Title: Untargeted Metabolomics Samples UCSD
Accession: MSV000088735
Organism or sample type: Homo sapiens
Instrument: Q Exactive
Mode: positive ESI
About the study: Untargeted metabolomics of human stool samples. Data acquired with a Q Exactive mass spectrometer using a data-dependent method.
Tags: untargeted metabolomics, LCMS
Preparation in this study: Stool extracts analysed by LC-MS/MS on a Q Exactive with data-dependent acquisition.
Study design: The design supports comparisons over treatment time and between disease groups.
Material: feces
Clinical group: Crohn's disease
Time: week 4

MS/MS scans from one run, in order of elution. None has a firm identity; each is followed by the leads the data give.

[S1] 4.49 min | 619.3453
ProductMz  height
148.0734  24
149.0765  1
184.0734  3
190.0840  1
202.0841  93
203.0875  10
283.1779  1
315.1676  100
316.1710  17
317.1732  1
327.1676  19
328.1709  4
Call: [M+Na]+ of C33H48N4O6, probably Stercobilinogen, CCC1C(=O)NC(Cc2[nH]c(Cc3[nH]c(CC4NC(=O)C(C)C4CC)c(C)c3CCC(=O)O)c(CCC(=O)O)c2C)C1C. (p = 0.77).
Assigned peaks: m/z 148.0734 C7H11NNaO+; m/z 202.0841 C10H13NNaO2+; m/z 315.1676 C16H24N2NaO3+
Possible structures for C33H48N4O6 [M+Na]+ (probability): Stercobilinogen, CCC1C(=O)NC(Cc2[nH]c(Cc3[nH]c(CC4NC(=O)C(C)C4CC)c(C)c3CCC(=O)O)c(CCC(=O)O)c2C)C1C (0.77); something else (0.23)

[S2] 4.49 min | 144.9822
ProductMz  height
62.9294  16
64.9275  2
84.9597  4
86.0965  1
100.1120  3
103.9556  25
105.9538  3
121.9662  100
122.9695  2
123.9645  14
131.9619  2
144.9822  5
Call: Reads as inorganic or metal-containing ion. (p = 0.80)

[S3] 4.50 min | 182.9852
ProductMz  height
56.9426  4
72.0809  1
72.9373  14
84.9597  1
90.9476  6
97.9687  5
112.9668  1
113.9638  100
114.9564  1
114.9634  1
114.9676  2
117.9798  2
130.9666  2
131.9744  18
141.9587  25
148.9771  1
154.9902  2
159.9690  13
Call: Reads as inorganic or metal-containing ion. (p = 0.80)

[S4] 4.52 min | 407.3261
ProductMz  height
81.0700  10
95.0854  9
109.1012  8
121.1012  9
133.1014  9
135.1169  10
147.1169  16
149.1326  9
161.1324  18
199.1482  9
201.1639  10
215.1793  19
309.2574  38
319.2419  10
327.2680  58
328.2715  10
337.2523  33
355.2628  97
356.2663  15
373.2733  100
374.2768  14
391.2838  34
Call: Tentative composition C24H43N2O3+. This scan alone may not settle the call. Some main peaks are unassigned, so the spectrum may be mixed.

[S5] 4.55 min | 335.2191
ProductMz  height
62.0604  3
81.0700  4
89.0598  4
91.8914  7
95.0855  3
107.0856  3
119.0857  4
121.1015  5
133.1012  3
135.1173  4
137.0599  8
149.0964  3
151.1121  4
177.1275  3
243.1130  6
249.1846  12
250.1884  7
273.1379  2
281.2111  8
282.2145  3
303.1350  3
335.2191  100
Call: Tentative composition C18H32NaO4+. This scan alone may not settle the call. (p = 0.69).
Assigned peaks: m/z 81.0700 C6H9+; m/z 95.0855 C7H11+; m/z 107.0856 C8H11+; m/z 119.0857 C9H11+; m/z 121.1015 C9H13+; m/z 133.1012 C10H13+; m/z 135.1173 C10H15+; m/z 137.0599 C8H9O2+; m/z 149.0964 C10H13O+; m/z 151.1121 C10H15O+; m/z 177.1275 C12H17O+; m/z 249.1846 C16H25O2+ (loss of C2H7NaO2); m/z 281.2111 C17H29O3+ (loss of CH3NaO); m/z 335.2191 precursor

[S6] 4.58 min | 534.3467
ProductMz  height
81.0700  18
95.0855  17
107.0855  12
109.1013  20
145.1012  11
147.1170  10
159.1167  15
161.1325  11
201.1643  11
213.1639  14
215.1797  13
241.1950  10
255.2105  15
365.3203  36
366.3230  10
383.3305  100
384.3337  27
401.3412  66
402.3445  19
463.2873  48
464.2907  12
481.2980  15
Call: Tentative composition C27H52NO7S+.

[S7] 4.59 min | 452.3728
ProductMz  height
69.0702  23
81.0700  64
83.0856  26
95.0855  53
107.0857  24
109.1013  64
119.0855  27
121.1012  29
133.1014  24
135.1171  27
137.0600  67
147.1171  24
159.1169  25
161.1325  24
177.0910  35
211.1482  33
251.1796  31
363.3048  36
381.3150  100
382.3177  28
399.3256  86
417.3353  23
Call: Likely formula C27H46O4 ([M+NH4]+, ion C27H50NO4+). Class: Steroids and steroid derivatives. (p = 0.92).
Assigned peaks: m/z 69.0702 C5H9+; m/z 81.0700 C6H9+; m/z 83.0856 C6H11+; m/z 95.0855 C7H11+; m/z 107.0857 C8H11+; m/z 109.1013 C8H13+; m/z 119.0855 C9H11+; m/z 121.1012 C9H13+; m/z 133.1014 C10H13+; m/z 135.1171 C10H15+; m/z 137.0600 C8H9O2+; m/z 147.1171 C11H15+; m/z 159.1169 C12H15+; m/z 161.1325 C12H17+; m/z 177.0910 C11H13O2+; m/z 211.1482 C16H19+; m/z 363.3048 C27H39+ (loss of H11NO4); m/z 381.3150 C27H41O+ (loss of H9NO3); m/z 399.3256 C27H43O2+ (loss of 2 H2O + NH3); m/z 417.3353 C27H45O3+ (loss of H2O + NH3)
Possible structures for C27H46O4 [M+NH4]+ (probability): 3alpha,7alpha,12alpha-trihydroxy-5beta-cholestan-26-al, CC(C=O)CCCC(C)C1CCC2C3C(O)CC4CC(O)CCC4(C)C3CC(O)C12C (0.12); 5-Cholestene-3beta,7alpha,12alpha,25-tetrol, CC(CCCC(C)(C)O)C1CCC2C3C(O)C=C4CC(O)CCC4(C)C3CC(O)C12C (0.04); CC(CCC(O)C(C)(C)O)C1CCC2C3C(O)CC4CC(=O)CCC4(C)C3CCC12C (0.03); something else (0.81)

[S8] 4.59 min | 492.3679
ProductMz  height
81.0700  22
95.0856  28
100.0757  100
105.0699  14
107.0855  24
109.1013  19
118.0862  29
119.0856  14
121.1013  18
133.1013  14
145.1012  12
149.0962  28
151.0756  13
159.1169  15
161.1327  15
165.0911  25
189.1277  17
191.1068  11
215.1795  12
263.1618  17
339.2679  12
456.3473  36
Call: [M+H]+ of C29H49NO5; probably Val-UDCA, CC(C)C(NC(=O)CCC(C)C1CCC2C3C(O)CC4CC(O)CCC4(C)C3CCC12C)C(=O)O or a near isomer. Class: Steroids and steroid derivatives. (p = 0.73).
Assigned peaks: m/z 81.0700 C6H9+; m/z 95.0856 C7H11+; m/z 100.0757 C5H10NO+; m/z 105.0699 C8H9+; m/z 107.0855 C8H11+; m/z 109.1013 C8H13+; m/z 118.0862 C5H12NO2+; m/z 119.0856 C9H11+; m/z 121.1013 C9H13+; m/z 133.1013 C10H13+; m/z 145.1012 C11H13+; m/z 149.0962 C10H13O+; m/z 151.0756 C9H11O2+; m/z 159.1169 C12H15+; m/z 161.1327 C12H17+; m/z 165.0911 C10H13O2+; m/z 189.1277 C13H17O+; m/z 191.1068 C12H15O2+; m/z 215.1795 C16H23+; m/z 456.3473 C29H46NO3+ (loss of 2 H2O)

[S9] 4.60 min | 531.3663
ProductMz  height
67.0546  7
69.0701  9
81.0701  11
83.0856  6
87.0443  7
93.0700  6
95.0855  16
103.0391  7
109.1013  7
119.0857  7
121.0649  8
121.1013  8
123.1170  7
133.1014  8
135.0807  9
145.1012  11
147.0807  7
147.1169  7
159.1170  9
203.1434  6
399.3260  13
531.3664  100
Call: Tentative composition C32H51O6+. (p = 0.53).
Assigned peaks: m/z 67.0546 C5H7+; m/z 69.0701 C5H9+; m/z 81.0701 C6H9+; m/z 83.0856 C6H11+; m/z 87.0443 C4H7O2+; m/z 93.0700 C7H9+; m/z 95.0855 C7H11+; m/z 103.0391 C4H7O3+; m/z 109.1013 C8H13+; m/z 119.0857 C9H11+; m/z 121.0649 C8H9O+; m/z 121.1013 C9H13+; m/z 123.1170 C9H15+; m/z 133.1014 C10H13+; m/z 135.0807 C9H11O+; m/z 145.1012 C11H13+; m/z 147.0807 C10H11O+; m/z 147.1169 C11H15+; m/z 159.1170 C12H15+; m/z 203.1434 C14H19O+; m/z 399.3260 C27H43O2+; m/z 531.3664 precursor

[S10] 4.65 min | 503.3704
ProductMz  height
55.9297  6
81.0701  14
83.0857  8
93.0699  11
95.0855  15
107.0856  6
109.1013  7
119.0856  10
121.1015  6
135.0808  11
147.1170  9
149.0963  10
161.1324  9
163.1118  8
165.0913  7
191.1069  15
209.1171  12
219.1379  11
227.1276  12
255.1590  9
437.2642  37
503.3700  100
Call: Small ions: 165.0913 C10H13O2+, 163.1118 C11H15O+, 161.1324 C12H17+, 149.0963 C10H13O+, 147.1170 C11H15+, 135.0808 C9H11O+, 121.1015 C9H13+, 119.0856 C9H11+, 109.1013 C8H13+, 107.0856 C8H11+, 95.0855 C7H11+, 93.0699 C7H9+, 83.0857 C6H11+, 81.0701 C6H9+.

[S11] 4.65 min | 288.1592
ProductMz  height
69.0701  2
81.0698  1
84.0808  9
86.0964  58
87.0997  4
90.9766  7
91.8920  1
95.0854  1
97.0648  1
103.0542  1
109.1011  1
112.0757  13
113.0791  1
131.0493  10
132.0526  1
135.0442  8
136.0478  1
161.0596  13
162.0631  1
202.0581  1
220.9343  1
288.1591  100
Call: Tentatively Piperanine, O=C(C=CCCc1ccc2c(c1)OCO2)N1CCCCC1 or a related isomer (C17H21NO3, [M+H]+). Class: Benzodioxoles. (p = 0.62).
Assigned peaks: m/z 69.0701 C5H9+; m/z 84.0808 C5H10N+; m/z 86.0964 C5H12N+; m/z 112.0757 C6H10NO+; m/z 131.0493 C9H7O+; m/z 135.0442 C8H7O2+; m/z 161.0596 C10H9O2+; m/z 288.1591 precursor

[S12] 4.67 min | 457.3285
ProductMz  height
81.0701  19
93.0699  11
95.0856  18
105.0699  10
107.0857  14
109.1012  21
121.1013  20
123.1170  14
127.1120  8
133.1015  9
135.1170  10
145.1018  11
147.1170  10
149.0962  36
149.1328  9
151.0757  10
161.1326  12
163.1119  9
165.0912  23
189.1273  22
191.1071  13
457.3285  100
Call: Tentative composition C27H46NaO4+. This ion alone may not settle the call. (p = 0.72).
Assigned peaks: m/z 81.0701 C6H9+; m/z 93.0699 C7H9+; m/z 95.0856 C7H11+; m/z 105.0699 C8H9+; m/z 107.0857 C8H11+; m/z 109.1012 C8H13+; m/z 121.1013 C9H13+; m/z 123.1170 C9H15+; m/z 127.1120 C8H15O+; m/z 133.1015 C10H13+; m/z 135.1170 C10H15+; m/z 145.1018 C11H13+; m/z 147.1170 C11H15+; m/z 149.0962 C10H13O+; m/z 149.1328 C11H17+; m/z 151.0757 C9H11O2+; m/z 161.1326 C12H17+; m/z 163.1119 C11H15O+; m/z 165.0912 C10H13O2+; m/z 189.1273 C13H17O+; m/z 191.1071 C12H15O2+; m/z 457.3285 precursor

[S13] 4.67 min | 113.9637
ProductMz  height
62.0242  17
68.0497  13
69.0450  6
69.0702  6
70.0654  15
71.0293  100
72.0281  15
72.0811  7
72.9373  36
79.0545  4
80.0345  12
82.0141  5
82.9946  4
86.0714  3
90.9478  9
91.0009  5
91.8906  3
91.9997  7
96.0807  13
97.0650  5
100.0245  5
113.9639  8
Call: Unassigned.

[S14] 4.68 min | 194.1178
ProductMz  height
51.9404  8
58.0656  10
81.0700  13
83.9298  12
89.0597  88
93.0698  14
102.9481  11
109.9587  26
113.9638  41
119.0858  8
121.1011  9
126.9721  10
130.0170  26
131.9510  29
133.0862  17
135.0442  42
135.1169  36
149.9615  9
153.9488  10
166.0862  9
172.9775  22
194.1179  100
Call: Tentative composition C11H16NO2+. (p = 0.52).
Assigned peaks: m/z 58.0656 C3H8N+; m/z 81.0700 C6H9+; m/z 93.0698 C7H9+; m/z 119.0858 C9H11+ (loss of C2H5NO2); m/z 121.1011 C9H13+ (loss of C2H3NO2); m/z 135.0442 C8H7O2+ (loss of C3H9N); m/z 135.1169 C10H15+ (loss of CHNO2); m/z 166.0862 C9H12NO2+ (loss of C2H4); m/z 194.1179 precursor
Possible structures (probability): (4-carboxyphenyl)methyl-trimethylazanium, C[N+](C)(C)Cc1ccc(C(=O)O)cc1 as [M]+ (0.29); 1,3-Benzodioxolylbutanamine, CCC(N)Cc1ccc2c(c1)OCO2 as [M+H]+ (0.08); something else (0.63)

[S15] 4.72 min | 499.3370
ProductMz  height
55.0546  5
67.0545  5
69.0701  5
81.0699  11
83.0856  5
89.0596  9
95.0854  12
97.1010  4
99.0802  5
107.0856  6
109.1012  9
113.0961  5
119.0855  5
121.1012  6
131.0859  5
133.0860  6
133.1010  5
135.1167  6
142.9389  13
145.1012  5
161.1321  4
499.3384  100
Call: Small ions: 161.1321 C12H17+, 145.1012 C11H13+, 135.1167 C10H15+, 133.1010 C10H13+, 133.0860 C6H13O3+, 131.0859 C10H11+, 121.1012 C9H13+, 119.0855 C9H11+, 113.0961 C7H13O+, 109.1012 C8H13+, 107.0856 C8H11+, 99.0802 C6H11O+, 97.1010 C7H13+, 95.0854 C7H11+, 89.0596 C4H9O2+, 83.0856 C6H11+, 81.0699 C6H9+, 69.0701 C5H9+, 67.0545 C5H7+, 55.0546 C4H7+. Often a marker: 133.0860 (polyethylene glycol unit), 89.0596 (polyethylene glycol unit); isomers are possible.
